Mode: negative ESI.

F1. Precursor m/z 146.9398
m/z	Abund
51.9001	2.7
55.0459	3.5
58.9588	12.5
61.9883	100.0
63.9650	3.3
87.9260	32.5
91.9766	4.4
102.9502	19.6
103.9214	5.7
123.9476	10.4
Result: Likely inorganic or metal-containing ion. Confidence 0.80. tR 22.9 min. Collision energy 53.

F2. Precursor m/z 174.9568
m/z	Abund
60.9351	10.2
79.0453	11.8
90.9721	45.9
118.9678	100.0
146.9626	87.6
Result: Likely calcium adduct ion: CaC3H3O6-. Confidence 0.89. tR 22.9 min. Collision energy 53.

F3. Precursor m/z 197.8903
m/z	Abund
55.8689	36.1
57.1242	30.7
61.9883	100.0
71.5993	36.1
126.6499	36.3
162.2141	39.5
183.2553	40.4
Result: Likely inorganic or metal-containing ion. This scan alone may not settle the call. Confidence 0.78. The spectrum may be mixed. tR 22.9 min. Collision energy 53.

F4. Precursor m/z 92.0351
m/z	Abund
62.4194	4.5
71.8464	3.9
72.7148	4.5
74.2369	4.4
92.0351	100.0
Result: Best ion formula, uncertain: C2H6NO3-. This scan alone may not settle the call. tR 22.9 min. Collision energy 53.

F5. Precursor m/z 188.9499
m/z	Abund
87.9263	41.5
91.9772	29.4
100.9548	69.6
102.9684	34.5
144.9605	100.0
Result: Likely inorganic or metal-containing ion. Confidence 0.80. tR 22.9 min. Collision energy 53.

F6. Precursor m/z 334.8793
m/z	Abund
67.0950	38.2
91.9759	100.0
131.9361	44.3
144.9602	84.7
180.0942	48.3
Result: Likely inorganic or metal-containing ion. Confidence 0.65. tR 22.9 min. Collision energy 53.

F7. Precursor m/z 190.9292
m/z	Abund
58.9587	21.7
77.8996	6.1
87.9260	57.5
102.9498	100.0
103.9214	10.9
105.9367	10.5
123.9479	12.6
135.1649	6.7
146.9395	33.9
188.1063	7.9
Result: Likely inorganic or metal-containing ion. Confidence 0.80. tR 23.0 min. Collision energy 53.

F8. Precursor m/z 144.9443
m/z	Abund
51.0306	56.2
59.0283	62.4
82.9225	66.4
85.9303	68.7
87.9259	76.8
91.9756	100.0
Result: Likely inorganic or metal-containing ion. Confidence 0.65. The spectrum may be mixed. tR 23.0 min. Collision energy 53.

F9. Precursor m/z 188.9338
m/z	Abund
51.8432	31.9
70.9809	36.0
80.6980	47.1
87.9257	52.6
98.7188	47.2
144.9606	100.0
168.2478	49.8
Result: Likely inorganic or metal-containing ion. This scan alone may not settle the call. Confidence 0.78. The spectrum may be mixed. tR 23.0 min. Collision energy 53.

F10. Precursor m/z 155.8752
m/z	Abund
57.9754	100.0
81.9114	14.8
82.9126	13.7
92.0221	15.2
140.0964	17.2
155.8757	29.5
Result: Likely inorganic or metal-containing ion. Confidence 0.65. tR 23.0 min. Collision energy 53.

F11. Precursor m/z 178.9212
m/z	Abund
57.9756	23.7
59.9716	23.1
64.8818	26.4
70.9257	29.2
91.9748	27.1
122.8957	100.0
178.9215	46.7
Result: Likely inorganic or metal-containing ion. This scan alone may not settle the call. Confidence 0.78. tR 23.1 min. Collision energy 53.

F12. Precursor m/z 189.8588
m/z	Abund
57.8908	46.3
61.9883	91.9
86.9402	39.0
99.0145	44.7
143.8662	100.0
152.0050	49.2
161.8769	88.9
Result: Likely inorganic or metal-containing ion. This scan alone may not settle the call. Confidence 0.78. tR 23.1 min. Collision energy 53.

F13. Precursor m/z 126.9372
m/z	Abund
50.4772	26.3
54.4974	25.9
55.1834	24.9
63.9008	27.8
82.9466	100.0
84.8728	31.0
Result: Likely inorganic or metal-containing ion. This scan alone may not settle the call. Confidence 0.78. tR 23.1 min. Collision energy 53.

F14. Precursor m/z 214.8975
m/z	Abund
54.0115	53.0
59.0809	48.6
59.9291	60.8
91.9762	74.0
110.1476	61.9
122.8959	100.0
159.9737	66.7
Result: Likely inorganic or metal-containing ion. Confidence 0.65. tR 23.1 min. Collision energy 53.

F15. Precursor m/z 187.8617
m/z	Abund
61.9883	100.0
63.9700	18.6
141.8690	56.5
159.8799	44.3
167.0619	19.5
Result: Likely inorganic or metal-containing ion. This scan alone may not settle the call. Confidence 0.78. tR 23.2 min. Collision energy 53.

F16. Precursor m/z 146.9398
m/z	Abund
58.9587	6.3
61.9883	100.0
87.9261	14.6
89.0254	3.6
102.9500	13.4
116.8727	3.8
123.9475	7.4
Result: Likely inorganic or metal-containing ion. Confidence 0.80. tR 23.2 min. Collision energy 53.

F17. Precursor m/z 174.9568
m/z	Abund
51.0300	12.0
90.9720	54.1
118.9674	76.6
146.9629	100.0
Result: Likely calcium adduct ion: CaC3H3O6-. Confidence 0.89. tR 23.2 min. Collision energy 53.

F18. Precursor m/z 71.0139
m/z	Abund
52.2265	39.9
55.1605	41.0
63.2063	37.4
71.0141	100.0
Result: Best ion formula, uncertain: C3H3O2-. Another ion of the same compound would help confirm this. Some main peaks are unassigned, so the spectrum may be mixed. tR 23.2 min. Collision energy 53.

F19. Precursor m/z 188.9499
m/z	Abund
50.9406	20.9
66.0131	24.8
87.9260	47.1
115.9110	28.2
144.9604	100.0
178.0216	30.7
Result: Likely inorganic or metal-containing ion. Confidence 0.65. tR 23.3 min. Collision energy 53.

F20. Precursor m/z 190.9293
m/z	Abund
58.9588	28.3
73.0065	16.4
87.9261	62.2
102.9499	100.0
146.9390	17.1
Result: Likely inorganic or metal-containing ion. Confidence 0.80. tR 23.3 min. Collision energy 53.

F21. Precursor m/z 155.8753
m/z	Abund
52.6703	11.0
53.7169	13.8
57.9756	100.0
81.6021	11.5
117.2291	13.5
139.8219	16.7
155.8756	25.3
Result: Likely inorganic or metal-containing ion. This scan alone may not settle the call. Confidence 0.78. tR 23.4 min. Collision energy 53.

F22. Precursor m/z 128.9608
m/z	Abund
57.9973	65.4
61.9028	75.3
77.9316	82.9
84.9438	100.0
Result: Likely inorganic or metal-containing ion. Confidence 0.65. The spectrum may be mixed. tR 23.4 min. Collision energy 53.

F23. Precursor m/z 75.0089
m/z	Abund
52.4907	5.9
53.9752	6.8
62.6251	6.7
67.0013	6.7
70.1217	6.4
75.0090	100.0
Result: Composition C2H3O3-; not identified further. This scan alone may not settle the call. tR 23.5 min. Collision energy 53.

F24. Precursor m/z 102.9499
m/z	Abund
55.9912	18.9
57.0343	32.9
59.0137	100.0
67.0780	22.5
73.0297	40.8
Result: No formula scored well. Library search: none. The spectrum may be mixed. tR 23.5 min. Collision energy 53.

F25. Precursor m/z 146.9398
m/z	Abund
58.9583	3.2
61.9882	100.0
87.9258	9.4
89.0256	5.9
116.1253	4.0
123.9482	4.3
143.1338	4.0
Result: Likely inorganic or metal-containing ion. This scan alone may not settle the call. Confidence 0.78. The spectrum may be mixed. tR 23.6 min. Collision energy 53.

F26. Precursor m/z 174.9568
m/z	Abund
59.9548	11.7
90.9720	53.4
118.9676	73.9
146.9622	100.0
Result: Likely calcium adduct ion: CaC3H3O6-. Confidence 0.89. tR 23.6 min. Collision energy 53.

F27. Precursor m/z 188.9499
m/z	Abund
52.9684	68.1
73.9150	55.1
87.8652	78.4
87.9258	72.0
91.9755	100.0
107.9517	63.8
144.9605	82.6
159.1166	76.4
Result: Likely inorganic or metal-containing ion. Confidence 0.65. tR 23.7 min. Collision energy 53.

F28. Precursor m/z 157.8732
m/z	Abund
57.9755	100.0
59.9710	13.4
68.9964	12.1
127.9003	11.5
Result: Likely inorganic or metal-containing ion. Confidence 0.65. tR 23.7 min. Collision energy 53.

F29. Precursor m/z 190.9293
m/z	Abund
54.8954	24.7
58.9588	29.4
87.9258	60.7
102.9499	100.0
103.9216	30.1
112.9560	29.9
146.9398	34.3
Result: Likely inorganic or metal-containing ion. Confidence 0.80. tR 23.7 min. Collision energy 53.

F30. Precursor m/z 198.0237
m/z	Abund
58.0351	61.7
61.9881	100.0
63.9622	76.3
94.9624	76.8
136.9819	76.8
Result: Likely inorganic or metal-containing ion. Confidence 0.65. tR 23.7 min. Collision energy 53.

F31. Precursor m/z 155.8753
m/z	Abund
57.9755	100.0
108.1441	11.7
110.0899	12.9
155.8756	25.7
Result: Likely inorganic or metal-containing ion. This scan alone may not settle the call. Confidence 0.78. tR 23.8 min. Collision energy 53.

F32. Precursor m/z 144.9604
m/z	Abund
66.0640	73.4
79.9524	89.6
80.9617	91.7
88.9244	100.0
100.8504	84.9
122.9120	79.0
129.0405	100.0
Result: Likely inorganic or metal-containing ion. Confidence 0.65. The spectrum may be mixed. tR 23.8 min. Collision energy 53.

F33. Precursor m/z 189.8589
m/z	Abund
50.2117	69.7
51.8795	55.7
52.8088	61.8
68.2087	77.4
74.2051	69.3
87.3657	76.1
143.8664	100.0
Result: Likely inorganic or metal-containing ion. This scan alone may not settle the call. Confidence 0.78. tR 23.9 min. Collision energy 53.

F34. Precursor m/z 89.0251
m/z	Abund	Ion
71.0140	2.9	C3H3O2- (loss of H2O)
72.9932	0.6	C2HO3- (loss of CH4)
87.0094	2.2
89.0252	100.0	C3H5O3- (precursor)
Result: Likely formula C3H6O3 ([M-H]-, ion C3H5O3-). Confidence 0.84. tR 24.0 min. Collision energy 53.
Structure candidates for C3H6O3 [M-H]-, most likely first: Lactic acid, CC(O)C(=O)O, p=0.17; 1,1-dihydroxypropan-2-one, CC(=O)C(O)O, p=0.08; Dihydroxyacetone, O=C(CO)CO, p=0.06; prop-2-ene-1,1,2-triol, C=C(O)C(O)O, p=0.05; 3,3-dihydroxypropanal, O=CCC(O)O, p=0.04; none of these, p=0.60

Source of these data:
Species: Rattus norvegicus
Instrument: Thermo Q Exactive Orbitrap
Treatment: vehicle (saline)
Health: control (group housed)
Material: serum
Time: 3 weeks treatment
This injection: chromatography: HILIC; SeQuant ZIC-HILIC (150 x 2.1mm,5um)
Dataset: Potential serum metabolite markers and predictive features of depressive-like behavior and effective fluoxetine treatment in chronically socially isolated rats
